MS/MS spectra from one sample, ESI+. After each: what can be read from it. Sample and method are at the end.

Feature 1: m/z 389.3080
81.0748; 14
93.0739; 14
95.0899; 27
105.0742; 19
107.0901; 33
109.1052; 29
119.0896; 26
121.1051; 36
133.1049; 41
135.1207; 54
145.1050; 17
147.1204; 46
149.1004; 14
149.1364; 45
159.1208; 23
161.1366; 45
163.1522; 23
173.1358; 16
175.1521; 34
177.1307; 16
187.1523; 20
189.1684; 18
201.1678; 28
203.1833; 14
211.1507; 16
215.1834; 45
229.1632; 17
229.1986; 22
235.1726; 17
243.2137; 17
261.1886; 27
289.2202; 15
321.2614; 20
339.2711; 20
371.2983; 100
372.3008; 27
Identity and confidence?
Ion formula C25H41O3+; adduct and structure open. This scan alone may not settle the call. Much of the strong signal is not assigned to this ion. RT 7.0 min.

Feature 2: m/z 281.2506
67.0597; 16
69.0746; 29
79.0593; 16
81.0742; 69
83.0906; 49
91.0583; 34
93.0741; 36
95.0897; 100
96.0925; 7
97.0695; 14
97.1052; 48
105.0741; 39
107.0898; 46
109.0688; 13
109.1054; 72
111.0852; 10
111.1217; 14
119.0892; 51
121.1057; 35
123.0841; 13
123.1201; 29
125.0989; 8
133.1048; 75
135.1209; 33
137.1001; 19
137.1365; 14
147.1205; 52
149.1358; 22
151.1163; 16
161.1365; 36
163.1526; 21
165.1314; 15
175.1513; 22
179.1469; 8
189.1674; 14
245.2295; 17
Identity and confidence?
Ion formula C18H33O2+; adduct and structure open. Much of the strong signal is not assigned to this ion. RT 6.9 min.

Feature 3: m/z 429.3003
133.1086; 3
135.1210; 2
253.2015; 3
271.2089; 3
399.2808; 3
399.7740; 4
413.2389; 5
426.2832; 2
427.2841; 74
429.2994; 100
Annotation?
Best ion formula, uncertain: C25H42NaO4+. This scan alone may not settle the call. RT 7.0 min.

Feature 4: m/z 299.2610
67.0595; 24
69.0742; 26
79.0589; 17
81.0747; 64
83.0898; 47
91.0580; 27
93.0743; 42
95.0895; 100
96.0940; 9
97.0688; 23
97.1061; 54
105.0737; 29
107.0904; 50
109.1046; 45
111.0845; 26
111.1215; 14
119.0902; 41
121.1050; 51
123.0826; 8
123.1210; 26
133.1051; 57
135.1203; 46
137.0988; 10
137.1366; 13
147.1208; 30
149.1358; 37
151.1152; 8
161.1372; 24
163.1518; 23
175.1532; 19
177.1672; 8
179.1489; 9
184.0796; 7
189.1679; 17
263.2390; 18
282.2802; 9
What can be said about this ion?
Ion formula C18H35O3+; adduct and structure open. This scan alone may not settle the call. Much of the strong signal is not assigned to this ion. RT 6.7 min.

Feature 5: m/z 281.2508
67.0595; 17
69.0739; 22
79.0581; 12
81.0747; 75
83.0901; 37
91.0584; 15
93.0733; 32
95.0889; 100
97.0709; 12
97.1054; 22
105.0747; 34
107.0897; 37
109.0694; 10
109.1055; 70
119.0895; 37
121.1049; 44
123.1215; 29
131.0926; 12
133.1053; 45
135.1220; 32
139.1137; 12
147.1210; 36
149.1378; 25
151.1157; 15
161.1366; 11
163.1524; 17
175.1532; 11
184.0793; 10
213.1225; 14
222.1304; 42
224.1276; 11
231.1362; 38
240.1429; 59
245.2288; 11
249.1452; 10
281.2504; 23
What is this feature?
Best ion formula, uncertain: C18H33O2+. This scan alone may not settle the call. Much of the strong signal is not assigned to this ion. RT 6.7 min.

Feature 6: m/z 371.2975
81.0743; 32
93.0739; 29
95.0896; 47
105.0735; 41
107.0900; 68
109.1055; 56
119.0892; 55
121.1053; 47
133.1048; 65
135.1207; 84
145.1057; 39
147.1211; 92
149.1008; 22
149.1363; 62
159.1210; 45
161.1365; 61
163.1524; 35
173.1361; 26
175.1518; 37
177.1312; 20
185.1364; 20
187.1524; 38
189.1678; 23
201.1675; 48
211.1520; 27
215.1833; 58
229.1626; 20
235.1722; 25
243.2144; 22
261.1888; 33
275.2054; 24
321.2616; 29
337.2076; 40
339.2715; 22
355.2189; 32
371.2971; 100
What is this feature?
Best ion formula, uncertain: C25H39O2+. This scan alone may not settle the call. Much of the strong signal is not assigned to this ion. RT 7.0 min.

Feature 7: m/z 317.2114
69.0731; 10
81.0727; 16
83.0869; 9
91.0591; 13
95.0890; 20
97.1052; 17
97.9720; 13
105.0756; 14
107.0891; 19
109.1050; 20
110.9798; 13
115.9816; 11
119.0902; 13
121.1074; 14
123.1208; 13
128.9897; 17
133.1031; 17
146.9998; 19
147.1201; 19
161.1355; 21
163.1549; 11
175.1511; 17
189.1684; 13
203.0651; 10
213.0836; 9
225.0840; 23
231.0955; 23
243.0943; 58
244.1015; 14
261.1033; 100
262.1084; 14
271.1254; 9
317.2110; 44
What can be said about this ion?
Best ion formula, uncertain: C20H29O3+. This scan alone may not settle the call. Much of the strong signal is not assigned to this ion. RT 6.9 min.

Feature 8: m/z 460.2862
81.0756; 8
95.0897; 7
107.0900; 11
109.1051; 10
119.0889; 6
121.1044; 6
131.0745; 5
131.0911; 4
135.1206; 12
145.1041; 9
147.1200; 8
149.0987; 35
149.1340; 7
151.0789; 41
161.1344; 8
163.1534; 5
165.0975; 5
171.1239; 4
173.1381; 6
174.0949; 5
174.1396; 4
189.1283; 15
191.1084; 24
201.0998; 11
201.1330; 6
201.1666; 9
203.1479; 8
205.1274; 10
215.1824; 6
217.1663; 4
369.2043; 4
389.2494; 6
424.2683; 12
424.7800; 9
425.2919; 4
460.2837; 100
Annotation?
Not annotated. RT 6.6 min.

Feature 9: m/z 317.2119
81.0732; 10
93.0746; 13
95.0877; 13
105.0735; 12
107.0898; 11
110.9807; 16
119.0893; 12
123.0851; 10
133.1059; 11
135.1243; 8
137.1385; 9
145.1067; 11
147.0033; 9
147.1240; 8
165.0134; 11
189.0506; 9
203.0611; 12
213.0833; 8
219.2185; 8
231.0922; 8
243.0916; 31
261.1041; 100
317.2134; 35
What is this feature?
Ion formula C20H29O3+; adduct and structure open. This scan alone may not settle the call. Much of the strong signal is not assigned to this ion. RT 6.8 min.

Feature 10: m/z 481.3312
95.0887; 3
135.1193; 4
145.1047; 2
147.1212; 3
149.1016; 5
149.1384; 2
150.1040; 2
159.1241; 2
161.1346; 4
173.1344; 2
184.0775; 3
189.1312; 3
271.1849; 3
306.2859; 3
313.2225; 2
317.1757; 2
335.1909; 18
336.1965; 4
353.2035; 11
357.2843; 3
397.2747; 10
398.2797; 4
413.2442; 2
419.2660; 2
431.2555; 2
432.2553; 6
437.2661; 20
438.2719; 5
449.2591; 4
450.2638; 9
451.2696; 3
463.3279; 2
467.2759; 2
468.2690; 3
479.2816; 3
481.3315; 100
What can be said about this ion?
Unassigned. RT 6.2 min.

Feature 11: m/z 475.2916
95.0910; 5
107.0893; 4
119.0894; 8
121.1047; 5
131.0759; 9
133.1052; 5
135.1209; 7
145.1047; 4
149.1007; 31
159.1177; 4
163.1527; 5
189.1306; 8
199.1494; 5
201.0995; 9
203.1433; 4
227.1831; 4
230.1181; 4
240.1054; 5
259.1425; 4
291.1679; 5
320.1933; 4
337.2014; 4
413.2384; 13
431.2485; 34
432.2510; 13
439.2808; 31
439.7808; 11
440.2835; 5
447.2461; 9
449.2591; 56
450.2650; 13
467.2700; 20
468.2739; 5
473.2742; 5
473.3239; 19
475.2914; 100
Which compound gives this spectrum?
Unassigned. RT 6.3 min.

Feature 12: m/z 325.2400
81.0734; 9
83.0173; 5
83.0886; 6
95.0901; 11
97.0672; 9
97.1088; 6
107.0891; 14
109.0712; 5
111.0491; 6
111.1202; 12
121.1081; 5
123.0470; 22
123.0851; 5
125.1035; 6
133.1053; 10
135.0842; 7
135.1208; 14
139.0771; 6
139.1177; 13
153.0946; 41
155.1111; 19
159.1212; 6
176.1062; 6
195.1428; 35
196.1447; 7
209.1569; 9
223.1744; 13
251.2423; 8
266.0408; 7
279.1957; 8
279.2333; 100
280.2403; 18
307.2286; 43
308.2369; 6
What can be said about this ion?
Best ion formula, uncertain: C19H33O4+. Much of the strong signal is not assigned to this ion. RT 6.3 min.

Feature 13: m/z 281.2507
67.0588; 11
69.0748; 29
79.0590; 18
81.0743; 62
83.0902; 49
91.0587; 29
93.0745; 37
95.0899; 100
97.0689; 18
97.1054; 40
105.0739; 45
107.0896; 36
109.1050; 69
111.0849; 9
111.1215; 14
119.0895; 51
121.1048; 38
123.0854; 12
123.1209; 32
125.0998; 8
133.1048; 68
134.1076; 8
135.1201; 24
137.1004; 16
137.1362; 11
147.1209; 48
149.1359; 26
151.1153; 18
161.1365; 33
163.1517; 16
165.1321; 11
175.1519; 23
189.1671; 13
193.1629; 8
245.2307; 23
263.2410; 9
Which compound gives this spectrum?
Ion formula C18H33O2+; adduct and structure open. Much of the strong signal is not assigned to this ion. RT 6.8 min.

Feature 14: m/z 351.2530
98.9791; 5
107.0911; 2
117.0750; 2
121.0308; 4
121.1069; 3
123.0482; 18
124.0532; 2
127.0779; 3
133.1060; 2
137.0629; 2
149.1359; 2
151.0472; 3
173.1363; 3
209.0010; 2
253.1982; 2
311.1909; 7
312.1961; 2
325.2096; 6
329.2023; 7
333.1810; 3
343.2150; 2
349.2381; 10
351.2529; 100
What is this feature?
Ion formula C19H36NaO4+; adduct and structure open. Another ion of the same compound would help confirm this. RT 6.6 min.

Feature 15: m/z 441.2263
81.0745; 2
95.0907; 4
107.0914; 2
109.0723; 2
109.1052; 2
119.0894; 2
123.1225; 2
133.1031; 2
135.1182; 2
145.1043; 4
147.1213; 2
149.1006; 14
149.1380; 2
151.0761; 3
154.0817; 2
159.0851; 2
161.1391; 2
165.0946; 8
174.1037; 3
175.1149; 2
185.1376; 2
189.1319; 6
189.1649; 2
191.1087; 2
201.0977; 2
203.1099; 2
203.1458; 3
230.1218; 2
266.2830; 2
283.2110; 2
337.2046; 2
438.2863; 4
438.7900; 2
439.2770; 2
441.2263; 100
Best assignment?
Best ion formula, uncertain: C22H37N2O3S2+. RT 6.9 min.
Assigned peaks: 119.0894 C6H15S+; 135.1182 C10H15+; 147.1213 C8H19S+; 149.1006 C7H17OS+; 151.0761 C9H11O2+; 159.0851 C8H15OS+; 165.0946 C7H17O2S+; 185.1376 C11H21S+; 189.1319 C10H21OS+; 189.1649 C14H21+; 191.1087 C12H15O2+; 230.1218 C11H20NO2S+; 283.2110 C17H31OS+; 337.2046 C20H33S2+; 441.2263 precursor

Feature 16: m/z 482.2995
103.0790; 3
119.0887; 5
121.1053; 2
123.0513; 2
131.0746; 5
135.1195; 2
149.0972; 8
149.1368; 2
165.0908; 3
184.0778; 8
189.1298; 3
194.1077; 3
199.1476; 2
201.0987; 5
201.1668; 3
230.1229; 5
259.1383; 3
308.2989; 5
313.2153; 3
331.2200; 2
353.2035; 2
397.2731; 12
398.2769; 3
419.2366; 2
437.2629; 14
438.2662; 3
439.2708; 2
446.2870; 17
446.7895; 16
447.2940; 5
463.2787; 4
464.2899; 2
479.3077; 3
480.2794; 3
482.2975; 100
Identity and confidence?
Precursor loses H2O to 464.2899. RT 6.5 min.

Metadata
Sample origin: Mus musculus
Acquired on: impact
Study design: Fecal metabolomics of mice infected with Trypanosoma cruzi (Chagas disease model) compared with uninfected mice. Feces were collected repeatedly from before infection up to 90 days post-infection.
Method: LC-MS C18 positive ESI, maXis Impact
Health: Chagas disease (infected)
Material: feces
Time: day 21 post-infection
Extract: 50% methanol
Latitude and longitude as deposited: 32.84 N, 117.26 W
Infection phase: post
Treatment: Trypanosoma cruzi infection (CL+Luc)
